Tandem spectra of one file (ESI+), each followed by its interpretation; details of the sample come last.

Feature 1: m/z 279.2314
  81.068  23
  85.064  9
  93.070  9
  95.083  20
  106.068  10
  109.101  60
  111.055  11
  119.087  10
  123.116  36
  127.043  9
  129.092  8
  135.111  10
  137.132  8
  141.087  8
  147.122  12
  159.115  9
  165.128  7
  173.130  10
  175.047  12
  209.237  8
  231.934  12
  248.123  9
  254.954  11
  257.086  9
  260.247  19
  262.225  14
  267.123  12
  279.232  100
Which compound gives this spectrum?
Ion formula C18H31O2+; adduct and structure open. tR 9.0 min.

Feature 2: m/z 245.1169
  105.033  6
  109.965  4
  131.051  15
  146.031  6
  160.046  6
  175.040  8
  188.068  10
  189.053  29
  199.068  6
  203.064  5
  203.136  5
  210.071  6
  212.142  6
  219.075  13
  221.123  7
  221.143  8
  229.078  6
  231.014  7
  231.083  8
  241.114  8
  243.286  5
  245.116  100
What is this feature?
Likely formula C15H16O3 ([M+H]+, ion C15H17O3+). tR 9.0 min.

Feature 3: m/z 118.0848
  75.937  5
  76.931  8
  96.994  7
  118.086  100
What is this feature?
Reads as inorganic or metal-containing ion. This scan alone may not settle the call. tR 9.0 min.

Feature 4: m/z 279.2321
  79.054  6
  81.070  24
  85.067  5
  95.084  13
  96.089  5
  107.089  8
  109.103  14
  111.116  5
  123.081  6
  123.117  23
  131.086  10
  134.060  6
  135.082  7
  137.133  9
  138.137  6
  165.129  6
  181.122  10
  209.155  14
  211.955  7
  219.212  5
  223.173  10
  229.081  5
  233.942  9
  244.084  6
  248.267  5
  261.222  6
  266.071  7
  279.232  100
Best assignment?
Ion formula C18H31O2+; adduct and structure open. tR 9.0 min.

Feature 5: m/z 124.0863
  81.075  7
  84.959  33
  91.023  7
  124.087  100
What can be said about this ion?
Ion formula C6H10N3+; adduct and structure open. This scan alone may not settle the call. tR 9.0 min.

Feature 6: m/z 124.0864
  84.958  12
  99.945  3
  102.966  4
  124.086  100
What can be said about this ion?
Ion formula probably C6H10N3+. This scan alone may not settle the call. tR 9.0 min.

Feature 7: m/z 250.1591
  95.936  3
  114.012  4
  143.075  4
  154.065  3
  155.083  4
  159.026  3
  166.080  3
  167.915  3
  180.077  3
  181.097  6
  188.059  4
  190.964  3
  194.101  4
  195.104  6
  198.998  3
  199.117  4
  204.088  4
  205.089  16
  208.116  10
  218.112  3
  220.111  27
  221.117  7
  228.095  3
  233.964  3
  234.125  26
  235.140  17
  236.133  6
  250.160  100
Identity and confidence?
Likely formula C18H19N ([M+H]+, ion C18H20N+). tR 9.1 min.

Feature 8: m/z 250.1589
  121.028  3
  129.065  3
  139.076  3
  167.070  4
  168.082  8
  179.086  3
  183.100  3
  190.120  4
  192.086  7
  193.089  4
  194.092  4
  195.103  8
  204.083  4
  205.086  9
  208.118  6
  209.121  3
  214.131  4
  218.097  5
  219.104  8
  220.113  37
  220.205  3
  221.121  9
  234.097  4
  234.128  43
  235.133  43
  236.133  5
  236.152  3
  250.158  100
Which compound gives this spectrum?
Likely formula C18H19N ([M+H]+, ion C18H20N+). This scan alone may not settle the call. tR 9.1 min.
Peak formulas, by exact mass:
  168.082 C12H10N+ (C6H10 lost)
  179.086 C14H11+ (C4H9N lost)
  220.113 C16H14N+ (C2H6 lost)
  234.128 C17H16N+ (CH4 lost)
  250.158 C18H20N+ (precursor)

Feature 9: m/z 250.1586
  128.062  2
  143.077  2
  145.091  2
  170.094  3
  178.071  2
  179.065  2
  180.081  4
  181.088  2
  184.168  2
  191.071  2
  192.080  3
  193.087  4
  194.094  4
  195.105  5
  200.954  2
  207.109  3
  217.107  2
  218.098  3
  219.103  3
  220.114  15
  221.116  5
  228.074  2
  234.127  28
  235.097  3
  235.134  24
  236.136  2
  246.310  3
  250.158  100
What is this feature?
Likely formula C18H19N ([M+H]+, ion C18H20N+). tR 9.1 min.
Peak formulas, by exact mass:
  180.081 C13H10N+ (C5H10 lost)
  192.080 C14H10N+ (C4H10 lost)
  234.127 C17H16N+ (CH4 lost)
  250.158 C18H20N+ (precursor)

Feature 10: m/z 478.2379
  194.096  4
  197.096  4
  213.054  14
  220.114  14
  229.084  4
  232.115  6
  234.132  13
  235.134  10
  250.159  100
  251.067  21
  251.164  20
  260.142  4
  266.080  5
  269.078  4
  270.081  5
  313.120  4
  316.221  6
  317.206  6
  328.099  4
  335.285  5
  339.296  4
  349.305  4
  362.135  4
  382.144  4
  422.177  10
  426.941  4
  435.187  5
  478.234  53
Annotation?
Reads as siloxane background ion. This scan alone may not settle the call. tR 9.1 min.

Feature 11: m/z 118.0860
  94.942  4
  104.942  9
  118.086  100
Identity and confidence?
Ion formula probably C5H12NO2+. tR 9.1 min.

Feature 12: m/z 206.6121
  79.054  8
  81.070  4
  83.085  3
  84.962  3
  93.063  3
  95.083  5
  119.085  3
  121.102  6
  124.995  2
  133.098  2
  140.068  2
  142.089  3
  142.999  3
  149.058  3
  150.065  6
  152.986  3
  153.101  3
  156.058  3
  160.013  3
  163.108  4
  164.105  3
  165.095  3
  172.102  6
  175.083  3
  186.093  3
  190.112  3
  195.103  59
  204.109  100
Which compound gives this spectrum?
No confident formula. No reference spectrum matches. tR 9.2 min.

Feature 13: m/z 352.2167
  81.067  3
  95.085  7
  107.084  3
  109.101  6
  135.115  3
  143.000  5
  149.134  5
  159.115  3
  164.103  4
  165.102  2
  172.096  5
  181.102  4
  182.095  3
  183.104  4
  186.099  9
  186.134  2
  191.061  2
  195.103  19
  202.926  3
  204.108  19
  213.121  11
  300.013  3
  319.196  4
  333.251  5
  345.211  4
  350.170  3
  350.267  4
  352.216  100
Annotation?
Fragments with one fitting formula: 109.101 C8H13+, 95.085 C7H11+. No confident formula. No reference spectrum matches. tR 9.2 min.

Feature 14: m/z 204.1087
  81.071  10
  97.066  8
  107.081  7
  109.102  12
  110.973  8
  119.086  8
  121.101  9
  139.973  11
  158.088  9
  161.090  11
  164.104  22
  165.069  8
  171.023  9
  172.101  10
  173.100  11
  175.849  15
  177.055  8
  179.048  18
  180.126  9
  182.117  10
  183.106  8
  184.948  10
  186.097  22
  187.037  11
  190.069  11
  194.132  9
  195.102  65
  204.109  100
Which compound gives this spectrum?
Mass differences fit H2O to 186.097. No confident formula. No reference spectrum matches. tR 9.2 min.

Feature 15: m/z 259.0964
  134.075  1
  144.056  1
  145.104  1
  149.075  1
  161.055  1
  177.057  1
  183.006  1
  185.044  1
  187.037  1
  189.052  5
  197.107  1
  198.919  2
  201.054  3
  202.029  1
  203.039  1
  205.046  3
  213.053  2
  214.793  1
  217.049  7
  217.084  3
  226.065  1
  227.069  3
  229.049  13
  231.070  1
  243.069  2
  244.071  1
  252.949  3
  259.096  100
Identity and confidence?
Ion formula C15H15O4+; adduct and structure open. This scan alone may not settle the call. tR 9.2 min.
Peak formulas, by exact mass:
  201.054 C12H9O3+ (C3H6O lost)
  213.053 C13H9O3+ (C2H6O lost)
  217.049 C12H9O4+ (C3H6 lost)
  217.084 C13H13O3+ (C2H2O lost)
  227.069 C14H11O3+ (CH4O lost)
  229.049 C13H9O4+ (C2H6 lost)
  259.096 C15H15O4+ (precursor)
Possible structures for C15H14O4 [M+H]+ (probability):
  5-Methoxyseselin, COc1cc2c(c3oc(=O)ccc13)C=CC(C)(C)O2: 6%
  4-methoxy-8,8-dimethylpyrano[2,3-f]chromen-2-one, COc1cc(=O)oc2c3c(ccc12)OC(C)(C)C=C3: 6%
  Xanthoxyletin, COc1c2c(cc3oc(=O)ccc13)OC(C)(C)C=C2: 5%
  other: 83%

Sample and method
Organism: Citrus sinensis
Mass spectrometer: maXis 4G
Preparation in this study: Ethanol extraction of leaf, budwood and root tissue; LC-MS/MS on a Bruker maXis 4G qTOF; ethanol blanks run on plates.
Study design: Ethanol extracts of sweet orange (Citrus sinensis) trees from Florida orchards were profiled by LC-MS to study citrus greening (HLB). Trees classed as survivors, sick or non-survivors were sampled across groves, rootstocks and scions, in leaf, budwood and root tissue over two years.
Extract: ethanol
Strain: Valencia scion
Genotype: rootstock Swingle
Health: Sick
Material: Roots
Setting: orchard grove
Disease rating: 5
Data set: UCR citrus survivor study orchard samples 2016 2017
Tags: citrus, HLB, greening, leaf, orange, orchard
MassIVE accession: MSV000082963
